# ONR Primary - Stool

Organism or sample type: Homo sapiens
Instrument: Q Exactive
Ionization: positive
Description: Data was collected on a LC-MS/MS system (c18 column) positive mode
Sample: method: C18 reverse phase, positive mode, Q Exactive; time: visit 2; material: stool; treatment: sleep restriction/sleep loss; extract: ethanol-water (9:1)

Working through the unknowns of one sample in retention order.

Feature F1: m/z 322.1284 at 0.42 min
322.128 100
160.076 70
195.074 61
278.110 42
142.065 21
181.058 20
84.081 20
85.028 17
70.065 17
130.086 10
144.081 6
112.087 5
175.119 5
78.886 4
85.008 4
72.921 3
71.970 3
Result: Likely formula C16H19NO6 ([M+H]+, ion C16H20NO6+). A better scan would help confirm this. (p = 0.84).
Fragment ions: 70.065 C4H8N+; 84.081 C5H10N+; 85.028 C4H5O2+; 130.086 C6H12NO2+ (C10H8O4 lost); 142.065 C10H8N+ (C6H12O6 lost); 144.081 C10H10N+ (C6H10O6 lost); 160.076 C10H10NO+ (C6H10O5 lost); 322.128 precursor

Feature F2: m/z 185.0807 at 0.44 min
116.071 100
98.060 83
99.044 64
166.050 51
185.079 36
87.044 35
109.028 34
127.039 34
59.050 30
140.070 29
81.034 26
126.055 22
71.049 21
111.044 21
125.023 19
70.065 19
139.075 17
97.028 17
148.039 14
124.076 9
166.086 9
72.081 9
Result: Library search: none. No confident formula. Neutral losses: CH2O2 to 139.075. By mass alone: 140.070 C7H10NO2+, 127.039 C6H7O3+, 126.055 C6H8NO2+, 125.023 C6H5O3+, 124.076 C7H10NO+, 116.071 C5H10NO2+, 111.044 C6H7O2+, 109.028 C6H5O2+, 99.044 C5H7O2+, 97.028 C5H5O2+, 87.044 C4H7O2+, 81.034 C5H5O+, 71.049 C4H7O+, 59.050 C3H7O+.

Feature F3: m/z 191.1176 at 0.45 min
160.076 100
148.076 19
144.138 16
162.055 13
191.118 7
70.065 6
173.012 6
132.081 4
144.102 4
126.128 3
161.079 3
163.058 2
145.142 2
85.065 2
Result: Likely N-Methylserotonin, CNCCc1c[nH]c2ccc(O)cc12 (C11H14N2O, [M+H]+). (p = 0.75).
Fragment ions: 70.065 C4H8N+ (C7H7NO lost); 148.076 C9H10NO+ (C2H5N lost); 160.076 C10H10NO+ (CH5N lost); 191.118 precursor
Ranked candidates for C11H14N2O [M+H]+: N-Methylserotonin, CNCCc1c[nH]c2ccc(O)cc12, p=0.75; other, p=0.25

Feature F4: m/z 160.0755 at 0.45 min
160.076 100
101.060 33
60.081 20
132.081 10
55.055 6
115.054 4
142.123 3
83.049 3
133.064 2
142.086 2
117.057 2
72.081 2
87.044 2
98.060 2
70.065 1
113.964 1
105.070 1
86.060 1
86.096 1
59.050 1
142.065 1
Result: Composition C10H10NO+; not identified further. May be an in-source fragment.

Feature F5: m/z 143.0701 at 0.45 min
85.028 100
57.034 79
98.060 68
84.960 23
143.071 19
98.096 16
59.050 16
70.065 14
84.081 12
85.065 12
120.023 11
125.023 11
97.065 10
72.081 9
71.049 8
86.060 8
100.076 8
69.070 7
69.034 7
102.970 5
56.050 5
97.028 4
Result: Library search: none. No confident formula. By mass alone: 98.060 C5H8NO+, 97.065 C6H9O+, 86.060 C4H8NO+, 85.065 C5H9O+, 85.028 C4H5O2+, 71.049 C4H7O+, 70.065 C4H8N+, 69.070 C5H9+, 69.034 C4H5O+, 59.050 C3H7O+, 57.034 C3H5O+.

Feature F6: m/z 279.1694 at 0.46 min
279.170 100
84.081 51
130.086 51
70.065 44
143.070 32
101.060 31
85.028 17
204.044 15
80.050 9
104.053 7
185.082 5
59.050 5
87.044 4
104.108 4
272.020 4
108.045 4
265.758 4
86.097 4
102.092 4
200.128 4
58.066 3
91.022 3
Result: Tentative composition C15H23N2O3+. A better scan would help confirm this. (p = 0.84).
Fragment ions: 58.066 C3H8N+; 59.050 C3H7O+; 70.065 C4H8N+; 80.050 C5H6N+ (C10H17NO3 lost); 84.081 C5H10N+ (C10H13NO3 lost); 85.028 C4H5O2+ (C11H18N2O lost); 86.097 C5H12N+ (C10H11NO3 lost); 87.044 C4H7O2+ (C11H16N2O lost); 101.060 C5H9O2+ (C10H14N2O lost); 102.092 C5H12NO+ (C10H11NO2 lost); 108.045 C6H6NO+ (C9H17NO2 lost); 130.086 C6H12NO2+ (C9H11NO lost); 143.070 C7H11O3+ (C8H12N2 lost); 200.128 C10H18NO3+ (C5H5N lost); 279.170 precursor

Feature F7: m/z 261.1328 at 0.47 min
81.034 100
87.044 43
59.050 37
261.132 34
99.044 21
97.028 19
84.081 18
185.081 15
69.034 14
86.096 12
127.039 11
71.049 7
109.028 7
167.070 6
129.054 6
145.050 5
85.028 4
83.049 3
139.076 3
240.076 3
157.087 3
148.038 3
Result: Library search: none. No confident formula. By mass alone: 145.050 C6H9O4+, 129.054 C6H9O3+, 127.039 C6H7O3+, 99.044 C5H7O2+, 97.028 C5H5O2+, 87.044 C4H7O2+, 86.096 C5H12N+, 84.081 C5H10N+, 81.034 C5H5O+, 71.049 C4H7O+, 69.034 C4H5O+, 59.050 C3H7O+. Often a marker: 84.081 (lysine or pipecolate immonium); isomers are possible.

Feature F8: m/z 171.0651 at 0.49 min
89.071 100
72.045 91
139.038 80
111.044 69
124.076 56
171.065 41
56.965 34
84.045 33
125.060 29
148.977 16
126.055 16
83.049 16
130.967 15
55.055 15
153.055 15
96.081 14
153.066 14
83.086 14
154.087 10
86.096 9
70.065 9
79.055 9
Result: Likely formula C8H10O4 ([M+H]+, ion C8H11O4+).

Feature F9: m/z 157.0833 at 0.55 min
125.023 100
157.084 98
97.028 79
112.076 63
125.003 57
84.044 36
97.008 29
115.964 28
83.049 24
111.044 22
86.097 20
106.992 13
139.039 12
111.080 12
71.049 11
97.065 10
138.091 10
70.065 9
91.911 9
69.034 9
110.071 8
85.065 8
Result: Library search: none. No confident formula. By mass alone: 112.076 C6H10NO+, 111.044 C6H7O2+, 110.071 C5H8N3+, 97.028 C5H5O2+, 85.065 C5H9O+, 84.044 C4H6NO+, 83.049 C5H7O+. Often a marker: 84.044 (glutamate or glutamine fragment); isomers are possible.

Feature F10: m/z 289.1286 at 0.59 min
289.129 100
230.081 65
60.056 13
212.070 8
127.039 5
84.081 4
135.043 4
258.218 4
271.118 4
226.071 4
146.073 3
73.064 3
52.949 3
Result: Tentative composition C14H17N4O3+. (p = 0.63).
Fragment ions: 73.064 C4H9O+; 84.081 C5H10N+; 127.039 C6H7O3+ (C8H10N4 lost); 135.043 C8H7O2+ (C6H10N4O lost); 212.070 C13H10NO2+ (CH7N3O lost); 230.081 C13H12NO3+ (CH5N3 lost); 271.118 C14H15N4O2+ (H2O lost); 289.129 precursor

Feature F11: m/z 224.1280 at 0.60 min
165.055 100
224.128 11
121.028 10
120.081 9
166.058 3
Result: Likely formula C12H18NO3 ([M]+, ion C12H18NO3+). Class: Benzene and substituted derivatives. (p = 0.78).
Fragment ions: 120.081 C8H10N+ (C4H8O3 lost); 121.028 C7H5O2+ (C5H13NO lost); 165.055 C9H9O3+ (C3H9N lost); 224.128 precursor
Ranked candidates for C12H18NO3 [M]+: 4-Hydroxybenzoylcholine, C[N+](C)(C)CCOC(=O)c1ccc(O)cc1, p=0.32; other, p=0.68

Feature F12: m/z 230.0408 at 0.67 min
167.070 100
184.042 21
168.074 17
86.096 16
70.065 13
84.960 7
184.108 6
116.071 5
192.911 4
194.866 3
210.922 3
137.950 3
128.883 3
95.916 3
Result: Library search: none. No confident formula. By mass alone: 116.071 C5H10NO2+, 70.065 C4H8N+.

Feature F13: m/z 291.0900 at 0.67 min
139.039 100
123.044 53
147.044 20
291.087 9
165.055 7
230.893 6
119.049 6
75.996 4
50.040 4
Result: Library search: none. No confident formula. By mass alone: 139.039 C7H7O3+, 123.044 C7H7O2+.

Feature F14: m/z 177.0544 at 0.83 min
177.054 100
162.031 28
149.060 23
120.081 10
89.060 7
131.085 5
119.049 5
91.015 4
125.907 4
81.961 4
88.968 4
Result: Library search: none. No confident formula. Neutral losses: CO to 149.060.

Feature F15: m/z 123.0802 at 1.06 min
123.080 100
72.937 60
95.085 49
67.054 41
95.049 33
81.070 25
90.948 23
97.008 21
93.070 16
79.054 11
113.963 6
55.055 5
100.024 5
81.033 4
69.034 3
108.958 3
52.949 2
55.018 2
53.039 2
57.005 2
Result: Composition C8H11O+; not identified further. (p = 1.00).
Fragment ions: 53.039 C4H5+ (C4H6O lost); 55.018 C3H3O+ (C5H8 lost); 55.055 C4H7+ (C4H4O lost); 67.054 C5H7+ (C3H4O lost); 69.034 C4H5O+ (C4H6 lost); 79.054 C6H7+ (C2H4O lost); 81.033 C5H5O+ (C3H6 lost); 81.070 C6H9+ (C2H2O lost); 93.070 C7H9+ (CH2O lost); 95.049 C6H7O+ (C2H4 lost); 95.085 C7H11+ (CO lost); 123.080 precursor

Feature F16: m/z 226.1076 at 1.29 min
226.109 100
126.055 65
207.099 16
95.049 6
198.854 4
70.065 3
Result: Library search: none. Candidate ion formulas, none certain: C11H16NO4+, score 0.22. By mass alone: 126.055 C6H8NO2+, 95.049 C6H7O+.

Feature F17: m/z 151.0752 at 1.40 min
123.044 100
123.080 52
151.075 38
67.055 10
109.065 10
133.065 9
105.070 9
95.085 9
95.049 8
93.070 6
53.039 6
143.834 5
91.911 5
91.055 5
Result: Composition C9H11O2+; not identified further. A better scan would help confirm this. (p = 0.97).
Fragment ions: 53.039 C4H5+ (C5H6O2 lost); 67.055 C5H7+ (C4H4O2 lost); 91.055 C7H7+ (C2H4O2 lost); 93.070 C7H9+ (C2H2O2 lost); 95.049 C6H7O+ (C3H4O lost); 95.085 C7H11+ (C2O2 lost); 105.070 C8H9+ (CH2O2 lost); 109.065 C7H9O+ (C2H2O lost); 123.044 C7H7O2+ (C2H4 lost); 123.080 C8H11O+ (CO lost); 133.065 C9H9O+ (H2O lost); 151.075 precursor

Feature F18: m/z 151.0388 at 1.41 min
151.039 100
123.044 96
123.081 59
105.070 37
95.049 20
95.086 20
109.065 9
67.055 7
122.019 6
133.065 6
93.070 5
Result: Composition C8H7O3+; not identified further.

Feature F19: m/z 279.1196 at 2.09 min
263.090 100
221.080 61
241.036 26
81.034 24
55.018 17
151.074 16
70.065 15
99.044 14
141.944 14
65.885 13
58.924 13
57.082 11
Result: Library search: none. No confident formula. By mass alone: 99.044 C5H7O2+, 81.034 C5H5O+, 70.065 C4H8N+, 55.018 C3H3O+.

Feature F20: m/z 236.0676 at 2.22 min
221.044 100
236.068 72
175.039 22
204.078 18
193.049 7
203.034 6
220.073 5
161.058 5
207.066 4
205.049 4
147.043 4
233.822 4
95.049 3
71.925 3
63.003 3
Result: Tentative composition C13H11NNaO2+. This ion alone may not settle the call. (p = 0.63).
Fragment ions: 147.043 C9H7O2+ (C4H4NNa lost); 175.039 C11H6NNa+•; 221.044 C12H8NNaO2+•; 236.068 precursor

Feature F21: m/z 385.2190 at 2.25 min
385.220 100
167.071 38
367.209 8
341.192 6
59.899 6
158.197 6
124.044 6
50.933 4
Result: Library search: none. Candidate ion formulas, none certain: C18H34NaO7+, score 0.74. Top candidate: [M+Na]+ of C18H34O7. If C18H34NaO7+: peaks explained: 367.209 C18H32NaO6+, 341.192 C16H30NaO6+, 167.071 C9H11O3+. Neutral losses: H2O to 367.209.

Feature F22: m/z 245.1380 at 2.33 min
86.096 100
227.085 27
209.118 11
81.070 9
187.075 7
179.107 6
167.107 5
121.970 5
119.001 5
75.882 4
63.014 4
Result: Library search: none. No confident formula. Neutral losses: 2 H2O to 209.118. By mass alone: 86.096 C5H12N+, 81.070 C6H9+. Often a marker: 86.096 (leucine or isoleucine immonium); isomers are possible.
